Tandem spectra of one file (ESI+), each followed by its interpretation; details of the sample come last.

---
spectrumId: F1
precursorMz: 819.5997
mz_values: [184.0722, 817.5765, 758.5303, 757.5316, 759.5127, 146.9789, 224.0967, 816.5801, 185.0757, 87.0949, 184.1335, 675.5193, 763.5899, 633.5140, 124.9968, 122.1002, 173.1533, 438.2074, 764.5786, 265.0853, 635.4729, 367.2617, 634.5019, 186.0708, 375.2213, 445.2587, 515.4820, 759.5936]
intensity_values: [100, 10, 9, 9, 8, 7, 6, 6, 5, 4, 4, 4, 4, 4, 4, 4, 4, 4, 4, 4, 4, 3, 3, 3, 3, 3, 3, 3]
annotation: [null, null, null, null, null, null, null, null, null, null, null, null, "C46H84O6P+", null, "C4HN2O3+", null, null, null, null, null, null, null, null, null, null, null, null, null]
Likely formula C47H83N2O7P ([M+H]+, ion C47H84N2O7P+). Estimated probability 0.75. RT = 12.4 min

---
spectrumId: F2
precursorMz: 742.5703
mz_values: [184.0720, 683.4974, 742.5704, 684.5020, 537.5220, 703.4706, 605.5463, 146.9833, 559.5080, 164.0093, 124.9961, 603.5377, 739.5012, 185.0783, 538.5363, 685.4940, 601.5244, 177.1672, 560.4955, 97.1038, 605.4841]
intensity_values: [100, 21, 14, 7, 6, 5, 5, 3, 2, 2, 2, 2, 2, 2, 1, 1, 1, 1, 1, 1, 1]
annotation: [null, "C39H72O7P+", "C42H81NO7P+ precursor", null, "C35H69O3+", null, "C39H73O4+", null, null, null, null, null, null, null, null, null, null, null, null, null, null]
Likely the lipid PC O-34:3 (C42H80NO7P, [M+H]+). Estimated probability 0.77. RT = 12.4 min

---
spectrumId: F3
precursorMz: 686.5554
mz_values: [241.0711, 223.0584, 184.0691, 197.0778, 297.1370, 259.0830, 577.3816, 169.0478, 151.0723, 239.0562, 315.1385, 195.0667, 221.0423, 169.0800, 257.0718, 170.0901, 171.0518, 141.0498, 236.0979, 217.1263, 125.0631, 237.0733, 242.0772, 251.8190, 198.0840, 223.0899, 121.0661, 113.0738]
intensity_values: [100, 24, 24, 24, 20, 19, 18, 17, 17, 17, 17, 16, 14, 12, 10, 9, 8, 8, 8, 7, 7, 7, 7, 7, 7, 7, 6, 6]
Best ion formula, uncertain: C39H76NO8+. This scan alone may not settle the call. RT = 12.4 min

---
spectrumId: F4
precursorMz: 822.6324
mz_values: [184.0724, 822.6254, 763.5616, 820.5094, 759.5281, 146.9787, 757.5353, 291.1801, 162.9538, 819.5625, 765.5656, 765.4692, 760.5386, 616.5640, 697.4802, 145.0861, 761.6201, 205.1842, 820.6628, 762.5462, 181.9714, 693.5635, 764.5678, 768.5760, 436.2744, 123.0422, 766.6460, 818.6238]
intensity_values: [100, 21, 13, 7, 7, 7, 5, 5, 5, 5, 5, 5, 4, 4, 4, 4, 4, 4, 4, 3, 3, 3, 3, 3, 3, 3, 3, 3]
annotation: [null, "C48H89NO7P+ precursor", "C45H80O7P+", null, null, null, null, null, null, null, null, null, null, "C40H74NO3+", null, null, null, null, null, null, null, null, null, null, null, null, null, null]
Likely the lipid PC O-40:5 (C48H88NO7P, [M+H]+). Estimated probability 0.75. RT = 12.4 min

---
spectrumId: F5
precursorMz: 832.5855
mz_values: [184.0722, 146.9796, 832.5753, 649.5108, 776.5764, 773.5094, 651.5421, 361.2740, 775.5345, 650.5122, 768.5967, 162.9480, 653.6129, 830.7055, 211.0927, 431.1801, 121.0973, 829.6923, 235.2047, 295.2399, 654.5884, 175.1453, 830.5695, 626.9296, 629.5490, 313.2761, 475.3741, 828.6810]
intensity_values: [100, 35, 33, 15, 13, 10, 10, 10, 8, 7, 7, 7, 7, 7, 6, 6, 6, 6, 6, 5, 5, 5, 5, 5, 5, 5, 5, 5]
annotation: [null, null, null, null, null, "C45H74O8P+", null, null, null, null, null, null, null, null, null, null, null, null, "C16H27O+", "C22H31+", null, null, null, null, null, null, "C30H51O4+", null]
Likely the lipid PC 40:7 (C48H82NO8P, [M+H]+). Estimated probability 0.75. RT = 12.5 min

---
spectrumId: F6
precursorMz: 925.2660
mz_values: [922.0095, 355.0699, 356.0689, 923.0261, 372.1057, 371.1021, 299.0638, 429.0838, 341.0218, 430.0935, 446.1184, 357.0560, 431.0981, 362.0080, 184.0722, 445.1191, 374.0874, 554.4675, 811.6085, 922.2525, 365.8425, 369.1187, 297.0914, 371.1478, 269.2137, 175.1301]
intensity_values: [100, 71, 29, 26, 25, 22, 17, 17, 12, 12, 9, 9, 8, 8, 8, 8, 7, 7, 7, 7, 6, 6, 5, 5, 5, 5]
Likely siloxane background ion. This scan alone may not settle the call. Estimated probability 0.93. RT = 12.5 min

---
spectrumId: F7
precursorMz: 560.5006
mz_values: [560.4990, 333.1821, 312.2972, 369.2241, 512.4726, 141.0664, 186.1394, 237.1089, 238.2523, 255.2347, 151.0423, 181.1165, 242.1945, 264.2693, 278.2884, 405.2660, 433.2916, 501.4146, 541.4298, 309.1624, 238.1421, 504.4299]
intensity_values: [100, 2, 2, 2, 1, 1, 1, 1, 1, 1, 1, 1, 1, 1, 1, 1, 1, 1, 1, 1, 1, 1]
The ion is C34H67NNaO3+. This ion alone may not settle the call. RT = 12.5 min

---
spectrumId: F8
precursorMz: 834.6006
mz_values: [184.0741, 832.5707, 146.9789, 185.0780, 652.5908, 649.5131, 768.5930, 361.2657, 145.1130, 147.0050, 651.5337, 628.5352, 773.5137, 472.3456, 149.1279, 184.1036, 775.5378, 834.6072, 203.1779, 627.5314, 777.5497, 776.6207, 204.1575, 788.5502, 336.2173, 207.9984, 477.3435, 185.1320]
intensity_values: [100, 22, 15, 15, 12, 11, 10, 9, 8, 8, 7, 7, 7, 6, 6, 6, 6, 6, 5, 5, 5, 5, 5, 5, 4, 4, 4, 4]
annotation: [null, null, null, null, null, null, null, null, null, "CH8O6P+", null, "C37H75NO4P+", null, null, null, null, null, null, "C15H23+", "C41H71O4+", null, null, "C10H22NO3+", "C46H79NO7P+", null, "C5H7NO6P+", "C29H50O3P+", null]
Likely the lipid PC 40:6 (C48H84NO8P, [M+H]+). Estimated probability 0.75. RT = 12.5 min

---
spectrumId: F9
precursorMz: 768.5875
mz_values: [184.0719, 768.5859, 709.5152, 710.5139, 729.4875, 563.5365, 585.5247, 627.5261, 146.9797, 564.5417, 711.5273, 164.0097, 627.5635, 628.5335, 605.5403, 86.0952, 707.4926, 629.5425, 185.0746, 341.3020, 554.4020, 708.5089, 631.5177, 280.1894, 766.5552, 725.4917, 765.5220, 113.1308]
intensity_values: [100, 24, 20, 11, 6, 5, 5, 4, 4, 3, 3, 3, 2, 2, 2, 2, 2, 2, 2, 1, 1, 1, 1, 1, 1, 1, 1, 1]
annotation: [null, "C44H83NO7P+ precursor", "C41H74O7P+", null, null, "C37H71O3+", null, "C41H71O4+", null, null, null, null, null, null, null, null, null, null, null, null, null, null, null, null, null, null, null, null]
Best ion formula, uncertain: C44H83NO7P+. This scan alone may not settle the call. Estimated probability 0.73. RT = 12.6 min

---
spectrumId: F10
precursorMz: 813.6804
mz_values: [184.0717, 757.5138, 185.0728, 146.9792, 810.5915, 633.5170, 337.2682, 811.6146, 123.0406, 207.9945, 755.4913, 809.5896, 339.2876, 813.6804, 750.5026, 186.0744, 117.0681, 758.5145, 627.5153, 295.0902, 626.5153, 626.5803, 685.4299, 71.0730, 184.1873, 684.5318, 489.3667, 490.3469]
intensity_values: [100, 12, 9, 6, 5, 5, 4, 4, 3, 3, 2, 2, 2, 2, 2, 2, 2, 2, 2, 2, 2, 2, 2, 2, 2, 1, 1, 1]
annotation: [null, null, null, null, null, "C36H74O6P+", null, null, null, null, null, null, null, "C47H94N2O6P+ precursor", null, null, null, null, null, null, null, null, null, null, null, null, null, null]
Likely formula C47H93N2O6P ([M+H]+, ion C47H94N2O6P+). Estimated probability 0.88. RT = 12.6 min

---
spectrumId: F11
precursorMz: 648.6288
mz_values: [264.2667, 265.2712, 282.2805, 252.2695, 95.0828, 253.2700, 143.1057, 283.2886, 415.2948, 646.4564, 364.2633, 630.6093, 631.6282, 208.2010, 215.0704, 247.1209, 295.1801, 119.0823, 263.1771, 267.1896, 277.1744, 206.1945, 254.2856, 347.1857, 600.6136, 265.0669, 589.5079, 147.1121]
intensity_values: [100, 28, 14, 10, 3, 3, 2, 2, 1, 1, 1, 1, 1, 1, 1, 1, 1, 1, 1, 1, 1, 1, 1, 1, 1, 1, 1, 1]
annotation: ["C18H34N+", null, null, null, null, null, null, null, null, null, null, null, null, null, null, null, null, null, null, null, null, null, null, null, null, null, null, null]
A weak lead: Cer 42:2;O2, C42H81NO3, [M+H]+. This scan alone may not settle the call. Estimated probability 0.69. RT = 12.7 min

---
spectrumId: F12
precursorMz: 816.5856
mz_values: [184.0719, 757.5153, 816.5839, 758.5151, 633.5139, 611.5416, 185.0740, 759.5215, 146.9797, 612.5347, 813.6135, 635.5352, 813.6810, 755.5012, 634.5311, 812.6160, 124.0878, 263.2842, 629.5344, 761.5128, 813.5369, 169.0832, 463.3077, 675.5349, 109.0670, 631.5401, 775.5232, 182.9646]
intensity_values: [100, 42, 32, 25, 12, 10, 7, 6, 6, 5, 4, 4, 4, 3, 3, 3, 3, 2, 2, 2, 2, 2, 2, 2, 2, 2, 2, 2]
annotation: [null, null, "C46H84NNaO7P+ precursor", "C43H76NaO7P+•", null, null, null, null, "C2H5NaO4P+", null, null, null, null, null, null, null, null, null, null, null, null, null, null, null, null, null, null, null]
Best ion formula, uncertain: C46H84NNaO7P+. Class: Glycerophospholipids. Estimated probability 0.85. RT = 12.7 min

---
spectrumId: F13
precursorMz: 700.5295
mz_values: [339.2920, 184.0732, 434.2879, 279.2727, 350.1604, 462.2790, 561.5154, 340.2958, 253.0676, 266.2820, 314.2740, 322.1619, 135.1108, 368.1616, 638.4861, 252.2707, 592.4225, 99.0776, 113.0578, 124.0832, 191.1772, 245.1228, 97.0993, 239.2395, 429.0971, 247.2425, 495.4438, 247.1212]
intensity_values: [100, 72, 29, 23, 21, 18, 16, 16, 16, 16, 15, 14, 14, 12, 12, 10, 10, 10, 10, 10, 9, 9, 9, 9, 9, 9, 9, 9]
The ion is C39H75NO7P+. This scan alone may not settle the call. RT = 12.8 min

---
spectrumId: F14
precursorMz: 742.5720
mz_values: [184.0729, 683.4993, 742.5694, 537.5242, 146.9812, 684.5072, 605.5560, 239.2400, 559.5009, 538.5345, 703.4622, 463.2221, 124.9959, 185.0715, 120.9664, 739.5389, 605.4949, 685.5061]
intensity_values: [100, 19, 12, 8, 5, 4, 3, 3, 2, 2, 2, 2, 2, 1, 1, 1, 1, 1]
annotation: [null, "C39H72O7P+", "C42H81NO7P+ precursor", null, null, null, null, null, null, null, null, null, null, null, null, null, null, null]
Likely the lipid PC O-34:3 (C42H80NO7P, [M+H]+). Estimated probability 0.77. RT = 12.9 min

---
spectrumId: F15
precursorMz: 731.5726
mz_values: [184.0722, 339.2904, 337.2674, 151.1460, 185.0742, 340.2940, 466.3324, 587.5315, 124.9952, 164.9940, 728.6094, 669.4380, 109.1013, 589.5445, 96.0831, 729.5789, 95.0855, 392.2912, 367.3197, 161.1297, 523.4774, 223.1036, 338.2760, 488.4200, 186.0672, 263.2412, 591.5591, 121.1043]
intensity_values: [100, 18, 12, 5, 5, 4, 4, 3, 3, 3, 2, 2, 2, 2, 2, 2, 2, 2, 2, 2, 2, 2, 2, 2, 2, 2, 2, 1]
Best ion formula, uncertain: C41H81NO7P+. What was isolated is the M+1 isotope of that ion. Estimated probability 0.76. RT = 12.9 min

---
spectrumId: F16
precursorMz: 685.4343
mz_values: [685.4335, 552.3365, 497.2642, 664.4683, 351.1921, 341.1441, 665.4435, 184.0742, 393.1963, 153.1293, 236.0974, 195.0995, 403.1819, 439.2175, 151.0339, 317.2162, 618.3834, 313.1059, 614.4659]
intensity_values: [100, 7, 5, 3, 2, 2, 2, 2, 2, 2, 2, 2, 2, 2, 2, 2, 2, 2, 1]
Best ion formula, uncertain: C42H63NaO4P+. This scan alone may not settle the call. RT = 13.0 min

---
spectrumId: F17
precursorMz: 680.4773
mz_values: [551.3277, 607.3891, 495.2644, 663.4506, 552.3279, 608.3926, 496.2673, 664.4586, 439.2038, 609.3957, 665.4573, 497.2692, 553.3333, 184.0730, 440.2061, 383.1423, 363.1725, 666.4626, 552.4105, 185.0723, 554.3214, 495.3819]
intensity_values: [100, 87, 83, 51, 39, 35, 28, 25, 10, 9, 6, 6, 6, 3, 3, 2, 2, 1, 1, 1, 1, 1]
annotation: [null, "C38H56O4P+", "C30H40O4P+", "C42H64O4P+", null, null, null, "C42H65O4P+•", null, null, null, null, null, null, null, null, null, null, null, null, null, null]
Best ion formula, uncertain: C42H67NO4P+. Class: Organic phosphoric acids and derivatives. Estimated probability 0.86. RT = 13.0 min

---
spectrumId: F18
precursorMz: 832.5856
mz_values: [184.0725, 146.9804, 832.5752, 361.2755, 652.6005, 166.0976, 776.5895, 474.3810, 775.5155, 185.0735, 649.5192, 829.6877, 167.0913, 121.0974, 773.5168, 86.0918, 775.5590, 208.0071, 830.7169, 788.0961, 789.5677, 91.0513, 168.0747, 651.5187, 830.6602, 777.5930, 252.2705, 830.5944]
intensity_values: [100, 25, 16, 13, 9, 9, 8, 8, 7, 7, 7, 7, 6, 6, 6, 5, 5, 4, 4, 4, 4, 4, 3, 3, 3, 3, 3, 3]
annotation: [null, null, "C48H83NO8P+ precursor", "C26H35N+•", "C44H78NO2+", null, "C46H83NO6P+", null, null, null, null, null, null, null, null, null, "C46H80O7P+", null, null, null, null, null, null, null, null, null, null, null]
Likely formula C48H82NO8P ([M+H]+, ion C48H83NO8P+). Class: Glycerophospholipids. Estimated probability 0.75. RT = 13.1 min

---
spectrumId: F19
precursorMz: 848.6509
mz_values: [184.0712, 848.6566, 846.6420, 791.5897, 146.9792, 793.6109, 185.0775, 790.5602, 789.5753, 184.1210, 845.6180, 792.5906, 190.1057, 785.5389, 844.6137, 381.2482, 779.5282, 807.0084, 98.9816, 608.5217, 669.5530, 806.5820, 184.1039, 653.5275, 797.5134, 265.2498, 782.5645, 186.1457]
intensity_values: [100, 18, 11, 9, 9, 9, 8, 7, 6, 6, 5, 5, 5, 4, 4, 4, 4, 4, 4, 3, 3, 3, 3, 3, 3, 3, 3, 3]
annotation: [null, null, null, "C47H84O7P+", null, null, null, null, "C47H82O7P+", null, null, null, "C8H16NO4+", null, null, null, null, null, null, null, null, null, null, null, null, null, null, null]
Likely the lipid PC O-42:6 (C50H90NO7P, [M+H]+). Estimated probability 0.75. RT = 13.1 min

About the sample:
Source: Homo sapiens
MS platform: maXis
Preparation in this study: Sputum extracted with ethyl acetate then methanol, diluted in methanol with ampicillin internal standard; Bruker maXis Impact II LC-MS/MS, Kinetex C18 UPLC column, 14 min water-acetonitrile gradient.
Extract: ethyl acetate and methanol
Clinical group: cystic fibrosis
Method: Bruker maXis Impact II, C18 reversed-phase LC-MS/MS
Material: sputum
Title: Longitudinal CF Sputum Samples
